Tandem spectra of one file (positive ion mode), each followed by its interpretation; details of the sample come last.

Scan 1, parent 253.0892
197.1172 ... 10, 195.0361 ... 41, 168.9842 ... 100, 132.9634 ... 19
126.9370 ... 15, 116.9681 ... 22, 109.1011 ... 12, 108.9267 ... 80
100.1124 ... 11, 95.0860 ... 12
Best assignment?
Low-mass fragments fit 109.1011 C8H13+, 95.0860 C7H11+. Formula: undetermined. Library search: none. Retention 31.4 min.

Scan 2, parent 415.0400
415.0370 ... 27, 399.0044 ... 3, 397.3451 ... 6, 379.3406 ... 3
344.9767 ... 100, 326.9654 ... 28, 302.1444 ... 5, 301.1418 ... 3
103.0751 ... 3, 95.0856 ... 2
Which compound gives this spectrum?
Likely inorganic or metal-containing ion. Retention 31.5 min.

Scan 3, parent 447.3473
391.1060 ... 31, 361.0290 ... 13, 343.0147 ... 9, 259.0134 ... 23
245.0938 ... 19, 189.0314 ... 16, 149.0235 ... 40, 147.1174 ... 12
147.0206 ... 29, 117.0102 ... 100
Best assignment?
Low-mass fragments fit 147.1174 C11H15+. Formula: undetermined. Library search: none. Retention 31.6 min.

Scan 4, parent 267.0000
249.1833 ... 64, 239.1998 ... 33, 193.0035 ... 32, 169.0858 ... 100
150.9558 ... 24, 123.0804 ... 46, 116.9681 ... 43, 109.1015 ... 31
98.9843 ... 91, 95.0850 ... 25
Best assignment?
Likely inorganic or metal-containing ion. This scan alone may not settle the call. Retention 32.1 min.

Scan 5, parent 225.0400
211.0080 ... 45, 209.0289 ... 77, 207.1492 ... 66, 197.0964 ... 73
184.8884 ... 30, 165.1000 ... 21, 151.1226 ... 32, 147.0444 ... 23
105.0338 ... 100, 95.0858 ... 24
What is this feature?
Formula: undetermined. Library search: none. Retention 32.2 min.

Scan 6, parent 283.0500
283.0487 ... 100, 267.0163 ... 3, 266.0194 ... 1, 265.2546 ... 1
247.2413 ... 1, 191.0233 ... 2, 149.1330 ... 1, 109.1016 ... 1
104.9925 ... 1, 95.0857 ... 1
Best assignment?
Low-mass fragments fit 95.0857 C7H11+. Formula: undetermined. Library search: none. Retention 32.4 min.

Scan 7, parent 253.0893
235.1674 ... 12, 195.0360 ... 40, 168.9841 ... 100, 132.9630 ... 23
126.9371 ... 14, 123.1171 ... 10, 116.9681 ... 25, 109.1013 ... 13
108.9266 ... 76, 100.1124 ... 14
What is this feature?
Low-mass fragments fit 123.1171 C9H15+, 109.1013 C8H13+. Formula: undetermined. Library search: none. Retention 32.4 min.

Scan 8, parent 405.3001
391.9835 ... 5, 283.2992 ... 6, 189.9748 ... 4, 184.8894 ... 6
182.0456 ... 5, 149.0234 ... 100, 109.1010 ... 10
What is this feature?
Best ion formula, uncertain: C25H41O4+. Retention 32.9 min.
Chance of each structure for C25H40O4 [M+H]+: 2-(5-ethyl-13-methyltetradecan-7-yl)oxycarbonylbenzoic acid, CCCCC(CC)CC(CCCCCC(C)C)OC(=O)c1ccccc1C(=O)O: 11%; 2-(3,14-dimethylpentadecan-4-yloxycarbonyl)benzoic acid, CCC(C)C(CCCCCCCCCC(C)C)OC(=O)c1ccccc1C(=O)O: 4%; not listed: 85%
Assigned peaks: 149.0234 C8H5O3+; 109.1010 C8H13+

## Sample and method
Organism: Mus musculus
Acquired on: LTQ Orbitrap Velos
Time: 2 days
Method: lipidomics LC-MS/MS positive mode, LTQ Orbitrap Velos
Material: lung
Dataset: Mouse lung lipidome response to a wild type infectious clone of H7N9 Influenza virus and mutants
Tags: omics, lipidomics, H7N9
MassIVE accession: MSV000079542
